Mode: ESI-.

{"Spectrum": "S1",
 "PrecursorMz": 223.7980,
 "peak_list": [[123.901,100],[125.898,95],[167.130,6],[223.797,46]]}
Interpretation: Likely inorganic or metal-containing ion. This scan alone may not settle the call. Estimated probability 0.78. Retention time: 2 s. CE 40.

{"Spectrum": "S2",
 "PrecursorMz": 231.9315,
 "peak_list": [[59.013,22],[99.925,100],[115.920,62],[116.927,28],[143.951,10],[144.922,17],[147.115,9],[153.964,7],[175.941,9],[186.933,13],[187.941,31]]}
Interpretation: Likely inorganic or metal-containing ion. Estimated probability 0.80. Retention time: 3 s. CE 40.

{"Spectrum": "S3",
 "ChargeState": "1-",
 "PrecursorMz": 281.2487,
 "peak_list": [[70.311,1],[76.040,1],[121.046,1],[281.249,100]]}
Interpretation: Best ion formula, uncertain: C18H33O2-. This scan alone may not settle the call. Retention time: 5 s. CE 40.

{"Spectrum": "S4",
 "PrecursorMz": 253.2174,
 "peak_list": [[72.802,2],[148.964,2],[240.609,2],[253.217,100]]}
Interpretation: Best ion formula, uncertain: C16H29O2-. This scan alone may not settle the call. Retention time: 13 s. CE 40.

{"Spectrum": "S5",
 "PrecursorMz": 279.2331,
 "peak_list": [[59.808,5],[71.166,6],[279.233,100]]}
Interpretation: Composition C18H31O2-; not identified further. This scan alone may not settle the call. Retention time: 14 s. CE 40.

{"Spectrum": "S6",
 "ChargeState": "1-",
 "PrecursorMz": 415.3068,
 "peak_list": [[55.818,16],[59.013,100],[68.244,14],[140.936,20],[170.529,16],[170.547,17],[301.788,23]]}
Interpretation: Best ion formula, uncertain: C23H43O6-. Much of the strong signal is not assigned to this ion. Retention time: 19 s. CE 40.

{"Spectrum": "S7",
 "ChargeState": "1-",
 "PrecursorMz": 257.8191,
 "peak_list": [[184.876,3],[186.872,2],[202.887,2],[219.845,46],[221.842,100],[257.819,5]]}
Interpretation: Likely inorganic or metal-containing ion. Estimated probability 0.80. Retention time: 23 s. CE 40.

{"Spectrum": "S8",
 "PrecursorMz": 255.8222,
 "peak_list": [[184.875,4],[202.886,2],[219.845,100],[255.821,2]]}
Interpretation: Likely inorganic or metal-containing ion. Estimated probability 0.80. Retention time: 23 s. CE 40.

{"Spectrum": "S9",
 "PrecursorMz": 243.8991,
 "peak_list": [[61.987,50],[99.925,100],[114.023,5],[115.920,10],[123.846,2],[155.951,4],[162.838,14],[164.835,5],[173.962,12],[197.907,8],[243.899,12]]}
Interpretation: Likely inorganic or metal-containing ion. Estimated probability 0.80. The spectrum may be mixed. Retention time: 23 s. CE 40.

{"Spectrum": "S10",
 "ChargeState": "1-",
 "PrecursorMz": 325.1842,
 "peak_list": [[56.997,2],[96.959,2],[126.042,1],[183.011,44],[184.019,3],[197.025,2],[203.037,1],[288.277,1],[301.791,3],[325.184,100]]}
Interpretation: C18H29O3S-; most likely C18H30O3S as [M-H]-. No structure assigned. Class: Benzene and substituted derivatives. This scan alone may not settle the call. Estimated probability 0.93. Retention time: 24 s. CE 40.
Peaks:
  183.011 C8H7O3S-
  325.184 C18H29O3S- precursor
Chance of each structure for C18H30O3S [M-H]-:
  4-dodecan-2-ylbenzenesulfonic acid, CCCCCCCCCCC(C)c1ccc(S(=O)(=O)O)cc1, p=0.22
  4-dodecan-3-ylbenzenesulfonic acid, CCCCCCCCCC(CC)c1ccc(S(=O)(=O)O)cc1, p=0.21
  Dodecylbenzenesulfonic acid, CCCCCCCCCCCCc1ccc(S(=O)(=O)O)cc1, p=0.04
  not listed, p=0.53

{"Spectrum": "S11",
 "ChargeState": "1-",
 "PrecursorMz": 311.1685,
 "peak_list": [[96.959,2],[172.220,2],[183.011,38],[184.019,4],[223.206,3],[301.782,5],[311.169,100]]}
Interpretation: Composition C17H27O3S-; not identified further. This scan alone may not settle the call. Retention time: 24 s. CE 40.

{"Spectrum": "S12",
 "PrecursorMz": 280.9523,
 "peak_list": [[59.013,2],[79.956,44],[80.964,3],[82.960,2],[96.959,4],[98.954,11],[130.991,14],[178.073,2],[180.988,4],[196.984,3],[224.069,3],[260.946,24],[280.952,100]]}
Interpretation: Likely inorganic or metal-containing ion. Estimated probability 0.80. The spectrum may be mixed. Retention time: 24 s. CE 40.

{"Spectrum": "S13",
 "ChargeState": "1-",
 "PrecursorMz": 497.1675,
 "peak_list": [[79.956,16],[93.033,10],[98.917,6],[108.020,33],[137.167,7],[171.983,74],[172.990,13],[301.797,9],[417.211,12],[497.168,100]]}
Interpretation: Best ion formula, uncertain: C24H33O7S2-. Class: Benzene and substituted derivatives. This scan alone may not settle the call. Estimated probability 0.73. Retention time: 25 s. CE 40.
Peaks:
  171.983 C6H4O4S-•
  417.211 C24H33O4S- (loss of SO3)
  497.168 C24H33O7S2- precursor
Chance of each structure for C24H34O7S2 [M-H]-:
  4-dodecyl-2-(4-sulfophenoxy)benzenesulfonic acid, CCCCCCCCCCCCc1ccc(S(=O)(=O)O)c(Oc2ccc(S(=O)(=O)O)cc2)c1, p=0.21
  2-dodecyl-4-(4-sulfophenoxy)benzenesulfonic acid, CCCCCCCCCCCCc1cc(Oc2ccc(S(=O)(=O)O)cc2)ccc1S(=O)(=O)O, p=0.03
  4-(4-dodecoxysulfonylphenoxy)benzenesulfonic acid, CCCCCCCCCCCCOS(=O)(=O)c1ccc(Oc2ccc(S(=O)(=O)O)cc2)cc1, p=0.03
  not listed, p=0.73

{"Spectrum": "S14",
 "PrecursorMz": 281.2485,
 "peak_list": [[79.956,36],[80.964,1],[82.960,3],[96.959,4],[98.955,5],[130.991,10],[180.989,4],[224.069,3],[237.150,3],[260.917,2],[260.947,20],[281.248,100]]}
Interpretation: Best ion formula, uncertain: C18H33O2-. This scan alone may not settle the call. Retention time: 25 s. CE 40.

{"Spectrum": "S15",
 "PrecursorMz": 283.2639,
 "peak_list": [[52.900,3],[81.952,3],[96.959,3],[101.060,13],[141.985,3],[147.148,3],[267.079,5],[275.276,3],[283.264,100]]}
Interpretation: Best ion formula, uncertain: C18H35O2-. This scan alone may not settle the call. Retention time: 25 s. CE 40.

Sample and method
Mass spectrometer: Thermo Q Exactive HF hybrid Orbitrap
Run type: blank
Title: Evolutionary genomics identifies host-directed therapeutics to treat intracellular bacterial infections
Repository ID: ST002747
